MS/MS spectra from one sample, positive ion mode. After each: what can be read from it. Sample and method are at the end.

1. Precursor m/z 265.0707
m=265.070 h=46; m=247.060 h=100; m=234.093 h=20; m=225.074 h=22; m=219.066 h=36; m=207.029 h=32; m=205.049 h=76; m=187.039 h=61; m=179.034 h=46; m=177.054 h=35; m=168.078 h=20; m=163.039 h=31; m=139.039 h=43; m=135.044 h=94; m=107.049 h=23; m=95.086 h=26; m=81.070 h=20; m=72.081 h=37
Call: Tentative composition C13H13O6+. Estimated probability 0.89. Retention 2.0 min.
Assigned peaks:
- 81.070 = C6H9+
- 107.049 = C7H7O+
- 135.044 = C8H7O2+
- 139.039 = C7H7O3+
- 163.039 = C9H7O3+
- 177.054 = C10H9O3+
- 179.034 = C9H7O4+
- 187.039 = C11H7O3+
- 205.049 = C11H9O4+
- 207.029 = C10H7O5+
- 219.066 = C12H11O4+
- 247.060 = C13H11O5+
- 265.070 = C13H13O6+ precursor

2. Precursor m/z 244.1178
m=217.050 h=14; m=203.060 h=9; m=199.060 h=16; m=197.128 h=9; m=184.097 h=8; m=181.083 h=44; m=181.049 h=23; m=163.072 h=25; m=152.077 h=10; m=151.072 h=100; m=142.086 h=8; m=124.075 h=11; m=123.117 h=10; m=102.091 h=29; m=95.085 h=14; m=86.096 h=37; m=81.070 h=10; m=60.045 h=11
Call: Tentative composition C11H18NO5+. Much of the strong signal is not assigned to this ion. Retention 2.0 min.

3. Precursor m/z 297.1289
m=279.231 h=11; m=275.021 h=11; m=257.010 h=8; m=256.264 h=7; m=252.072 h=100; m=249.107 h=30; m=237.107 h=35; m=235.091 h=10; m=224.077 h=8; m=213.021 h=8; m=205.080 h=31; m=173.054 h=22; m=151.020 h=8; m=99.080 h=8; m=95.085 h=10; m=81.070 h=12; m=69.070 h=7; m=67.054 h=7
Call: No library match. No formula scored well. Losses from the precursor: C2H7N to 252.072. By mass alone: 99.080 C6H11O+, 95.085 C7H11+, 81.070 C6H9+, 69.070 C5H9+, 67.054 C5H7+. Retention 2.1 min.

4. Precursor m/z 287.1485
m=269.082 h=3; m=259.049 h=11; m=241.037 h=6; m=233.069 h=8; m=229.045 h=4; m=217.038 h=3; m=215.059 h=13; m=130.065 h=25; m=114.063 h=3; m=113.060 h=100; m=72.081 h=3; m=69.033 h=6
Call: Tentative composition C14H23O6+. Estimated probability 0.59. Retention 2.1 min.
Candidates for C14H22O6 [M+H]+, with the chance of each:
- 0.43 C=C(C)C(=O)OCCOCCOCCOC(=O)C(=C)C
- 0.57 something else
Assigned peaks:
- 69.033 = C4H5O+
- 113.060 = C6H9O2+

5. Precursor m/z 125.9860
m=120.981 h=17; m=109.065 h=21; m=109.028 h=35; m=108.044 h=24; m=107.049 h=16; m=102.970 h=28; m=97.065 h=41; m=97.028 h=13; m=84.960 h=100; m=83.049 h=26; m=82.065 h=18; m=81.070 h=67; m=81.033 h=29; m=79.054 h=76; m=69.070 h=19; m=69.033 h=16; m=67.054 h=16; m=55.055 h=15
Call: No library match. No formula scored well. Retention 2.1 min.

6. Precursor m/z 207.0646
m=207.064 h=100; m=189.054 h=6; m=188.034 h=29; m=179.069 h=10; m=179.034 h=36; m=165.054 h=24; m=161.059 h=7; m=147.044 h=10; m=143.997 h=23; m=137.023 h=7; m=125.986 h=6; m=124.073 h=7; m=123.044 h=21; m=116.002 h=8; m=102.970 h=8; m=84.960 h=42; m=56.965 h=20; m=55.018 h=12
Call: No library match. No formula scored well. Losses from the precursor: CO to 179.069, C2H4 to 179.034, C2H2O to 165.054, C2H4O2 to 147.044. By mass alone: 123.044 C7H7O2+, 55.018 C3H3O+. Retention 2.1 min.

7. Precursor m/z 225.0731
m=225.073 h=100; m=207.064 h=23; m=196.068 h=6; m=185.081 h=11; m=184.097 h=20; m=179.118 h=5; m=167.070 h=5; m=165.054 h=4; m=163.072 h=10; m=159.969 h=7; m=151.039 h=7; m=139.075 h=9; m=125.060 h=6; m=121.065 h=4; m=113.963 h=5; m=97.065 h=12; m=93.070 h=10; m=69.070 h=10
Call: Ion C9H14NaO5+, likely [M+Na]+ of C9H14O5; structure open. This scan alone may not settle the call. Estimated probability 0.81. Retention 2.1 min.
Assigned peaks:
- 69.070 = C5H9+
- 93.070 = C7H9+
- 97.065 = C6H9O+
- 121.065 = C8H9O+
- 125.060 = C7H9O2+
- 139.075 = C8H11O2+
- 151.039 = C8H7O3+
- 163.072 = C8H12NaO2+
- 165.054 = C9H9O3+
- 167.070 = C9H11O3+
- 185.081 = C9H13O4+
- 225.073 = C9H14NaO5+ precursor

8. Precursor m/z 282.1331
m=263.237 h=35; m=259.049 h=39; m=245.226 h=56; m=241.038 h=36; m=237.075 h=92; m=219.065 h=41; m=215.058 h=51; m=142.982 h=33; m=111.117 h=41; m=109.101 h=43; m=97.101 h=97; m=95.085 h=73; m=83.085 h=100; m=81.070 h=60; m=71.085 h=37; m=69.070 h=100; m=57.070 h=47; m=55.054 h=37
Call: Ion C14H20NO5+, likely [M+NH4]+ of C14H16O5; structure open. Estimated probability 0.79. Retention 2.1 min.
Candidates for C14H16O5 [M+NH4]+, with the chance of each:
- 0.12 ethyl 4,6-dimethoxy-3-methyl-1-benzofuran-2-carboxylate, CCOC(=O)c1oc2cc(OC)cc(OC)c2c1C
- 0.08 CCOC(=O)c1c(C)oc2cc(OCC)c(O)cc12
- 0.08 ethyl 5,6-dimethoxy-2-methyl-1-benzofuran-3-carboxylate, CCOC(=O)c1c(C)oc2cc(OC)c(OC)cc12
- 0.72 something else
Assigned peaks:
- 55.054 = C4H7+
- 57.070 = C4H9+
- 69.070 = C5H9+
- 71.085 = C5H11+
- 81.070 = C6H9+
- 83.085 = C6H11+
- 95.085 = C7H11+
- 97.101 = C7H13+
- 109.101 = C8H13+
- 111.117 = C8H15+
- 219.065 = C12H11O4+
- 237.075 = C12H13O5+

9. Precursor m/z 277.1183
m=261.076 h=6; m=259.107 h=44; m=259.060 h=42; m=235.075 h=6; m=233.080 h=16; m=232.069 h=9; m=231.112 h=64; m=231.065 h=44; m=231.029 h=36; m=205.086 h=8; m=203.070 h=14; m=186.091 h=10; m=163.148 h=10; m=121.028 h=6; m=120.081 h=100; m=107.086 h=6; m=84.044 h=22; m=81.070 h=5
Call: Tentatively 3-(5-benzyl-3,6-dioxopiperazin-2-yl)propanoic acid, O=C(O)CCC1NC(=O)C(Cc2ccccc2)NC1=O or a related isomer (C14H16N2O4, [M+H]+). Class: Carboxylic acids and derivatives. Estimated probability 0.59. Retention 2.1 min.
Candidates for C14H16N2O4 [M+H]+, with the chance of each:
- 0.59 3-(5-benzyl-3,6-dioxopiperazin-2-yl)propanoic acid, O=C(O)CCC1NC(=O)C(Cc2ccccc2)NC1=O
- 0.41 something else
Assigned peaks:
- 81.070 = C6H9+
- 84.044 = C4H6NO+
- 107.086 = C8H11+
- 120.081 = C8H10N+
- 121.028 = C7H5O2+
- 186.091 = C12H12NO+
- 203.070 = C12H11O3+
- 205.086 = C12H13O3+
- 231.065 = C13H11O4+
- 231.112 = C13H15N2O2+
- 233.080 = C13H13O4+
- 259.107 = C14H15N2O3+

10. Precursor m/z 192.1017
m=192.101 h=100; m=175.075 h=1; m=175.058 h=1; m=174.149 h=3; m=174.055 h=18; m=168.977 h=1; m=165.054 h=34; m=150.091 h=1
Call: Ion formula C11H14NO2+; adduct and structure open. This scan alone may not settle the call. Retention 2.2 min.

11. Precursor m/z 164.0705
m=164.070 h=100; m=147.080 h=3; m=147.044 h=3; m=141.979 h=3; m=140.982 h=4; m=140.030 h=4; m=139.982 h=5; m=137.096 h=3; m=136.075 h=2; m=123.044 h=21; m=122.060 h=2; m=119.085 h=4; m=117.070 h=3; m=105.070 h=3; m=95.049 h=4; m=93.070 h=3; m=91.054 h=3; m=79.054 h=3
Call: Tentative composition C9H10NO2+. Estimated probability 0.78. Retention 2.2 min.
Assigned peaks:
- 79.054 = C6H7+
- 91.054 = C7H7+
- 93.070 = C7H9+
- 95.049 = C6H7O+
- 105.070 = C8H9+
- 122.060 = C7H8NO+
- 123.044 = C7H7O2+
- 136.075 = C8H10NO+
- 147.044 = C9H7O2+
- 164.070 = C9H10NO2+ precursor

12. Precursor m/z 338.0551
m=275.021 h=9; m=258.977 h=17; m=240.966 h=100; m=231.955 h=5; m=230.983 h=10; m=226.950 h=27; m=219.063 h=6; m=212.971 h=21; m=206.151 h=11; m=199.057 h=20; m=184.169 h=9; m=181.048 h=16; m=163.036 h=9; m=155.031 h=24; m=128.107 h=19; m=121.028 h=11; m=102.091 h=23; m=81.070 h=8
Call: Reads as inorganic or metal-containing ion. This scan alone may not settle the call. Estimated probability 0.78. Retention 2.2 min.

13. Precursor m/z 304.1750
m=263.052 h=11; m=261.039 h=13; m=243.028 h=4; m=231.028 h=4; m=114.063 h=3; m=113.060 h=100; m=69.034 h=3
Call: Ion C14H26NO6+, likely [M+NH4]+ of C14H22O6; structure open. This scan alone may not settle the call. Estimated probability 0.91. Retention 2.2 min.
Candidates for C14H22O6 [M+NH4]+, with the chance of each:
- 0.47 C=C(C)C(=O)OCCOCCOCCOC(=O)C(=C)C
- 0.03 8-[2-(2-methylprop-2-enoyloxy)ethoxy]-8-oxooctanoic acid, C=C(C)C(=O)OCCOC(=O)CCCCCCC(=O)O
- 0.03 C=C(C)C(=O)OC(C)OCCOC(C)OC(=O)C(=C)C
- 0.47 something else
Assigned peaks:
- 113.060 = C6H9O2+

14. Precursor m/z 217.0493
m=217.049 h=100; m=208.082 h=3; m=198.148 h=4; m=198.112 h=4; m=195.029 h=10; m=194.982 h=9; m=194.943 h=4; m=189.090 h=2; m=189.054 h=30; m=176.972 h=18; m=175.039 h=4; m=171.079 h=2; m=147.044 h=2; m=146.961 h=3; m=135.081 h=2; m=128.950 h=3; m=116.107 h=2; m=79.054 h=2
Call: Tentative composition C12H9O4+. Retention 2.2 min.

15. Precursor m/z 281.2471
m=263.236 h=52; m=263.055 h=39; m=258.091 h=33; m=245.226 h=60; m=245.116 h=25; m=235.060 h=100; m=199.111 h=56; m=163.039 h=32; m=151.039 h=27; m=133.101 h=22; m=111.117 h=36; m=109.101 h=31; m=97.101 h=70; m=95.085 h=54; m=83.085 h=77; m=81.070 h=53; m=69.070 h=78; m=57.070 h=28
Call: Ion formula C18H33O2+; adduct and structure open. Estimated probability 1.00. Retention 2.2 min.
Assigned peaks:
- 57.070 = C4H9+
- 69.070 = C5H9+
- 81.070 = C6H9+
- 83.085 = C6H11+
- 95.085 = C7H11+
- 97.101 = C7H13+
- 109.101 = C8H13+
- 111.117 = C8H15+
- 133.101 = C10H13+
- 245.226 = C18H29+
- 263.236 = C18H31O+

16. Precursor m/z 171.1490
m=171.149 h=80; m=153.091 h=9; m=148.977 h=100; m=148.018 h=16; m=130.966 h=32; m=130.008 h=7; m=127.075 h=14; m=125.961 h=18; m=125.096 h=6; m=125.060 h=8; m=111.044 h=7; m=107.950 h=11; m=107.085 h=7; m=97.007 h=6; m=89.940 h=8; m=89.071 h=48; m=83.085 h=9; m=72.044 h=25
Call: Tentative composition C9H19N2O+. Retention 2.2 min.

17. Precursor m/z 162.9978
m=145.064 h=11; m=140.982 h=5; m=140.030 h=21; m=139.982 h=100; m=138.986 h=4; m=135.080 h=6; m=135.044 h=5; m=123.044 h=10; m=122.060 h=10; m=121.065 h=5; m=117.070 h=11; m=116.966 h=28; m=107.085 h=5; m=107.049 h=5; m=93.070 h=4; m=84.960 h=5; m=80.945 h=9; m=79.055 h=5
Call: Reads as inorganic or metal-containing ion. This scan alone may not settle the call. Estimated probability 0.78. Retention 2.3 min.

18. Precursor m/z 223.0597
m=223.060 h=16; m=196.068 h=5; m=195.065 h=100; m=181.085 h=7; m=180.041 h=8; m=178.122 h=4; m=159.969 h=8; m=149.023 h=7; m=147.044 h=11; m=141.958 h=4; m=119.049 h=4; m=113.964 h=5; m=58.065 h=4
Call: Ion C11H11O5+, likely [M+H]+ of C11H10O5; structure open. Estimated probability 0.80. Retention 2.3 min.
Candidates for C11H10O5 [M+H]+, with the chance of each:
- 0.14 CC1COOC(=O)c2ccc(cc2)C(=O)O1
- 0.05 6,7-dimethoxy-1-oxo-3H-2-benzofuran-4-carbaldehyde, COc1cc(C=O)c2c(c1OC)C(=O)OC2
- 0.04 6,7-dimethoxyisochromene-1,4-dione, COc1cc2c(cc1OC)C(=O)OCC2=O
- 0.77 something else
Assigned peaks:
- 147.044 = C9H7O2+
- 149.023 = C8H5O3+
- 195.065 = C10H11O4+
- 223.060 = C11H11O5+ precursor

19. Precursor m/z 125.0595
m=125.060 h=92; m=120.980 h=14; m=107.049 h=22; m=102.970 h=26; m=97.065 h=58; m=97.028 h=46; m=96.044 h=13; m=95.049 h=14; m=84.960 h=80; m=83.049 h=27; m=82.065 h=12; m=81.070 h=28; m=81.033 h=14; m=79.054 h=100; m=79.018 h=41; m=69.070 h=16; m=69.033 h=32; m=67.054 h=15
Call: Ion C7H9O2+, likely [M+H]+ of C7H8O2; structure open. Estimated probability 0.77. Retention 2.3 min.
Candidates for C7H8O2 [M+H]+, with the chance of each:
- 0.05 Methylhydroquinone, Cc1cc(O)ccc1O
- 0.04 Gastrodigenin, OCc1ccc(O)cc1
- 0.04 3-hydroxybenzyl alcohol, OCc1cccc(O)c1
- 0.87 something else
Assigned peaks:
- 67.054 = C5H7+
- 69.033 = C4H5O+
- 69.070 = C5H9+
- 79.018 = C5H3O+
- 79.054 = C6H7+
- 81.033 = C5H5O+
- 81.070 = C6H9+
- 83.049 = C5H7O+
- 95.049 = C6H7O+
- 97.028 = C5H5O2+
- 97.065 = C6H9O+
- 107.049 = C7H7O+
- 125.060 = C7H9O2+ precursor

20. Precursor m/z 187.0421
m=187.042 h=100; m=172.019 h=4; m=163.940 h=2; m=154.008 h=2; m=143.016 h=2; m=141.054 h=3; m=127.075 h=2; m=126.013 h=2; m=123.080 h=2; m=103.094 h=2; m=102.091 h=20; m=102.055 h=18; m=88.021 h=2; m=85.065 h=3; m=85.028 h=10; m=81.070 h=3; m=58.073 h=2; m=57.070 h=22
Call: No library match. No formula scored well. By mass alone: 141.054 C7H9O3+, 127.075 C7H11O2+, 123.080 C8H11O+, 85.065 C5H9O+, 85.028 C4H5O2+, 81.070 C6H9+, 57.070 C4H9+. Retention 2.3 min.

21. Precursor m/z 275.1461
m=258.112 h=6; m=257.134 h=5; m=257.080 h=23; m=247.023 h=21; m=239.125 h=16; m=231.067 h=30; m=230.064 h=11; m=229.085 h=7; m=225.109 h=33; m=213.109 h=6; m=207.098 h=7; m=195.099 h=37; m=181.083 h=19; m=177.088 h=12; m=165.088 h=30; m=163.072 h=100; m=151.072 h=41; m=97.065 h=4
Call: Tentative composition C9H19N6O4+. Estimated probability 0.61. Retention 2.3 min.
Candidates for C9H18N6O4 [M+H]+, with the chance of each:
- 0.09 COCN(CO)c1nc(N)nc(N(CO)COC)n1 (in silico)
- 0.07 COCN(COC)c1nc(N)nc(N(CO)CO)n1
- 0.04 COCNc1nc(NCOC)nc(N(CO)CO)n1
- 0.80 something else
Assigned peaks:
- 163.072 = C6H7N6+
- 165.088 = C6H9N6+
- 177.088 = C7H9N6+
- 181.083 = C6H9N6O+
- 195.099 = C7H11N6O+
- 207.098 = C8H11N6O+
- 213.109 = C7H13N6O2+
- 225.109 = C8H13N6O2+
- 239.125 = C9H15N6O2+

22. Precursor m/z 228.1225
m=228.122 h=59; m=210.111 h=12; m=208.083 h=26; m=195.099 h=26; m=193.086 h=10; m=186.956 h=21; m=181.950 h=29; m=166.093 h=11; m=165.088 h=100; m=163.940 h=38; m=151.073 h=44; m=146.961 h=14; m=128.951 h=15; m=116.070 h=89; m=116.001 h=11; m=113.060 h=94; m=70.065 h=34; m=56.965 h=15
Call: Ion formula C11H18NO4+; adduct and structure open. Much of the strong signal is not assigned to this ion. Retention 2.3 min.

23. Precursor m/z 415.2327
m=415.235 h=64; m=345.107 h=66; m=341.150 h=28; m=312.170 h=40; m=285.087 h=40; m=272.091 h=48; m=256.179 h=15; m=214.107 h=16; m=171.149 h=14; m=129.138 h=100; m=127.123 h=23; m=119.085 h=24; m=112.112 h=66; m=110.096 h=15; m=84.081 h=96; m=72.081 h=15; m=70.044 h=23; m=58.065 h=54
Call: Ion C22H31N4O4+, likely [M+H]+ of C22H30N4O4; structure open. Estimated probability 0.75. Retention 2.3 min.
Assigned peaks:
- 58.065 = C3H8N+
- 72.081 = C4H10N+
- 84.081 = C5H10N+
- 110.096 = C7H12N+
- 112.112 = C7H14N+
- 119.085 = C9H11+
- 127.123 = C7H15N2+
- 129.138 = C7H17N2+
- 171.149 = C9H19N2O+
- 214.107 = C10H16NO4+
- 272.091 = C15H14NO4+
- 285.087 = C15H13N2O4+
- 312.170 = C18H22N3O2+
- 341.150 = C19H21N2O4+
- 415.235 = C22H31N4O4+ precursor

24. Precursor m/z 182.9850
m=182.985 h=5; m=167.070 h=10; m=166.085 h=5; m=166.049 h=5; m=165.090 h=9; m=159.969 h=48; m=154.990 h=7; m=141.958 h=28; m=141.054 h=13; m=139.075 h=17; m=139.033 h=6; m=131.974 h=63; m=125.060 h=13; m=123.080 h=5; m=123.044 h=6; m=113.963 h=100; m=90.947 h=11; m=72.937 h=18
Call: Reads as iron adduct ion (FeC5H7N2O2+). This scan alone may not settle the call. Estimated probability 0.92. Retention 2.3 min.

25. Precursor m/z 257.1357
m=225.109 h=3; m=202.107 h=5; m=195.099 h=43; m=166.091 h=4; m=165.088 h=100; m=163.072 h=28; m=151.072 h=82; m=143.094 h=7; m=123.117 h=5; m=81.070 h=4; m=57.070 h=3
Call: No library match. No formula scored well. Retention 2.3 min.

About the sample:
Study organism: Alternaria
Instrument: Q Exactive
Material: fungal culture extract
Method: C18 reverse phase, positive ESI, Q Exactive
Time: 3 weeks
Extract: ethyl acetate
Project: Chemical and Genetic Fungal Diversity
Accession: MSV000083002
